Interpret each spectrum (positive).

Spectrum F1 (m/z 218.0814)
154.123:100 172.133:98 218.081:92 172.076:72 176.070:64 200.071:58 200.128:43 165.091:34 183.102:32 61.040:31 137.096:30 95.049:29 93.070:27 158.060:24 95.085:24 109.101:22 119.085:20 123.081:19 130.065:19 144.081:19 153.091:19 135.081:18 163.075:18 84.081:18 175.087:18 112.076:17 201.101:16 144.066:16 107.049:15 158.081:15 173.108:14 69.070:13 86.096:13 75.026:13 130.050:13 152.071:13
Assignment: Tentative composition C12H12NO3+. This spectrum alone may not be enough to confirm it. Retention time: 69 s.

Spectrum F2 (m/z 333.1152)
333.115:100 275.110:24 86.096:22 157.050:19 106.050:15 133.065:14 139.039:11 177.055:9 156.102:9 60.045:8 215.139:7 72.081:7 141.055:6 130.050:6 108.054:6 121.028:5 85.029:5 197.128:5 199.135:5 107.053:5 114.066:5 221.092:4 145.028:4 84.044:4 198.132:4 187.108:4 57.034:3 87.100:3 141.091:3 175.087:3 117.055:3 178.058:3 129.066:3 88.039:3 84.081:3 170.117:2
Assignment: Small ions: 170.117 C9H16NO2+, 157.050 C7H9O4+, 156.102 C8H14NO2+, 141.055 C7H9O3+, 139.039 C7H7O3+, 130.050 C5H8NO3+, 129.066 C5H9N2O2+, 117.055 C5H9O3+, 114.066 C4H8N3O+, 106.050 C3H8NO3+, 88.039 C3H6NO2+, 86.096 C5H12N+, 85.029 C4H5O2+, 84.081 C5H10N+, 84.044 C4H6NO+, 72.081 C4H10N+, 60.045 C2H6NO+, 57.034 C3H5O+. Possible markers: 86.096 (leucine or isoleucine immonium), 84.044 (glutamate or glutamine fragment). No confident formula. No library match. Retention time: 68 s.

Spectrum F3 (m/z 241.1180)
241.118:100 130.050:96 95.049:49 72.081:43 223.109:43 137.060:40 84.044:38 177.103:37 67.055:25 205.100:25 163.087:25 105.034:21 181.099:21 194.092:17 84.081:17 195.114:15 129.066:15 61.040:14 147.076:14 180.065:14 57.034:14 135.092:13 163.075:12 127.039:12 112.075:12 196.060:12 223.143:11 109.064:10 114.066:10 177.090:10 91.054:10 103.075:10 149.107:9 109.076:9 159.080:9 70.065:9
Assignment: Tentatively CC=CC=CC(=O)NC(CCC(N)=O)C(=O)O (C11H16N2O4, [M+H]+). Class: Carboxylic acids and derivatives. Estimated probability 0.65. Retention time: 69 s.
Chance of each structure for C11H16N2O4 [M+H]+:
  CC=CC=CC(=O)NC(CCC(N)=O)C(=O)O, p=0.65
  something else, p=0.35
Assigned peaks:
  57.034 = C3H5O+
  67.055 = C5H7+
  70.065 = C4H8N+
  72.081 = C4H10N+
  84.044 = C4H6NO+
  84.081 = C5H10N+
  91.054 = C7H7+
  95.049 = C6H7O+
  103.075 = C5H11O2+
  105.034 = C7H5O+
  109.064 = C7H9O+
  109.076 = C6H9N2+
  112.075 = C6H10NO+
  127.039 = C6H7O3+
  129.066 = C5H9N2O2+
  130.050 = C5H8NO3+
  135.092 = C8H11N2+
  137.060 = C8H9O2+
  147.076 = C5H11N2O3+
  149.107 = C9H13N2+
  163.075 = C10H11O2+
  163.087 = C9H11N2O+
  177.103 = C10H13N2O+
  180.065 = C9H10NO3+
  196.060 = C9H10NO4+
  241.118 = C11H17N2O4+ (precursor)

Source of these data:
Species: Homo sapiens
Acquired on: Q Exactive
Preparation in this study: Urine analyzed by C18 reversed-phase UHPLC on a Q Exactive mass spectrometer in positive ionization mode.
Clinical group: type 1 diabetes
Method: C18 RP-UHPLC positive mode, Q Exactive
Material: urine
Project: SEED Grants - - Urine
Keywords: GNPS, Urine, SEED Grants, Metabolomics
